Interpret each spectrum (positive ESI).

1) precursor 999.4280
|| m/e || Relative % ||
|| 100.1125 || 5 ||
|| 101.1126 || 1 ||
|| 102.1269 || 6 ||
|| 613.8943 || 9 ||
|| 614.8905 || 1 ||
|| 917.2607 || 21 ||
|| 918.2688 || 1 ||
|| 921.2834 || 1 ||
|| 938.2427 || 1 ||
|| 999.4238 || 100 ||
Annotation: Fragments with one fitting formula: 102.1269 C6H16N+, 100.1125 C6H14N+. Observed at 10.5 min.

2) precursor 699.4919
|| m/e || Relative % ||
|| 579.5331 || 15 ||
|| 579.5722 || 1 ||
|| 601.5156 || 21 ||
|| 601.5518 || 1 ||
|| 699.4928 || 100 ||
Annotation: Likely formula C37H73O8P ([M+Na]+, ion C37H73NaO8P+). Class: Glycerophospholipids. A better scan would help confirm this. Estimated probability 0.84. Observed at 9.5 min.
Peak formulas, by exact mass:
- 579.5331 C35H72NaO4+
- 601.5156 C37H70NaO4+ loss of H3PO4
- 699.4928 precursor

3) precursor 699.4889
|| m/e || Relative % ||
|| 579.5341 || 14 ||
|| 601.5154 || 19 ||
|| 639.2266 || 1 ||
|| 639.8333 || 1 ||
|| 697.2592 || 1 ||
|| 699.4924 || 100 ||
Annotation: Likely formula C37H73O8P ([M+Na]+, ion C37H73NaO8P+). Class: Glycerophospholipids. A better scan would help confirm this. Estimated probability 0.82. Observed at 10.7 min.
Peak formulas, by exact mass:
- 579.5341 C35H72NaO4+
- 601.5154 C37H70NaO4+ loss of H3PO4
- 699.4924 precursor

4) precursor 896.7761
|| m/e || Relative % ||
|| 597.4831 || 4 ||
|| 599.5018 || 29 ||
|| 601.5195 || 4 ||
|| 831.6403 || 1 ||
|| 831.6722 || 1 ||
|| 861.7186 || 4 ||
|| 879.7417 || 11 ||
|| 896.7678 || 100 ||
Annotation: Best ion formula, uncertain: C57H102NO6+. Observed at 10.1 min.
Peak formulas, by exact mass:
- 597.4831 C39H65O4+
- 599.5018 C39H67O4+
- 601.5195 C39H69O4+
- 879.7417 C57H99O6+ loss of NH3
- 896.7678 precursor

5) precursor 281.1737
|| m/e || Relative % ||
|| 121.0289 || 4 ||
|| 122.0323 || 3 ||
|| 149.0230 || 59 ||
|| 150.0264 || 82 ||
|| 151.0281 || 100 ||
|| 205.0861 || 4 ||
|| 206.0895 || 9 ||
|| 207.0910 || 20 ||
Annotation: Best ion formula, uncertain: C16H25O4+. This spectrum alone may not be enough to confirm it. Some main peaks are unassigned, so the spectrum may be mixed. Observed at 11.0 min.

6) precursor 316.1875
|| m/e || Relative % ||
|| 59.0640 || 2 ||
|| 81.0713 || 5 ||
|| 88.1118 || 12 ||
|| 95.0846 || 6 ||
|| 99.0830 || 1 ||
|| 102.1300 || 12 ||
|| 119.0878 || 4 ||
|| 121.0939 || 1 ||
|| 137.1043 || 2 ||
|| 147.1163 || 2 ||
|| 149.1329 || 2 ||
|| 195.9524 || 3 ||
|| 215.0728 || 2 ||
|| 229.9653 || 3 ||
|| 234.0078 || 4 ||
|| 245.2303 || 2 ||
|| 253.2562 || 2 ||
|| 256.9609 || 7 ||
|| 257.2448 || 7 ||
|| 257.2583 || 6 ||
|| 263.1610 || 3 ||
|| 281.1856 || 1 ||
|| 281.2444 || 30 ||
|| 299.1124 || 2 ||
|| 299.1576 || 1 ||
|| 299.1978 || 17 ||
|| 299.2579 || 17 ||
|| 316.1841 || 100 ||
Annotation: Fragments with one fitting formula: 149.1329 C11H17+, 147.1163 C11H15+, 88.1118 C5H14N+. Observed at 9.5 min.

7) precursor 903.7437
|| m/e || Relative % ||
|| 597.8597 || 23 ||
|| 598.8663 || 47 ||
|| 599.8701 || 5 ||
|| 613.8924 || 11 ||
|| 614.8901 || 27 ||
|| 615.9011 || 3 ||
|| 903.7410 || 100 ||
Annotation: Best ion formula, uncertain: C57H100NaO6+. Observed at 10.3 min.

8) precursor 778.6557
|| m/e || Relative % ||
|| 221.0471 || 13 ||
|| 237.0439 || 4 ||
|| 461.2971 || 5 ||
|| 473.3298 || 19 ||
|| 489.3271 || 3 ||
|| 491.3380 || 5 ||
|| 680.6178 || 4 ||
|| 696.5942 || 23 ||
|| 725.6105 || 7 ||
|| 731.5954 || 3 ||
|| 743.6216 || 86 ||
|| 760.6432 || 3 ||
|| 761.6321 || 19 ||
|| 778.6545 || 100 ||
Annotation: Losses from the precursor: NH3 to 761.6321, H2O + NH3 to 743.6216. Observed at 9.2 min.

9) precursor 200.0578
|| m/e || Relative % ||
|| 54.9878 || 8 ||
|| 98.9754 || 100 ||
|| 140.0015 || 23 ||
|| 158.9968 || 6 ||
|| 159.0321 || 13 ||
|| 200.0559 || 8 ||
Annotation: Probably not a sample metabolite as such: calcium adduct ion, CaC7H14NO3+. Estimated probability 0.58. Observed at 9.2 min.

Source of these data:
Material: lipid standards
Run type: standard
Method: positive mode QTOF
Dataset: Metabolomics Workbench ST000677 - GNPS - Nonalcoholic steatohepatitis (NASH) changes with S.Q. Leptin administrations
Keywords: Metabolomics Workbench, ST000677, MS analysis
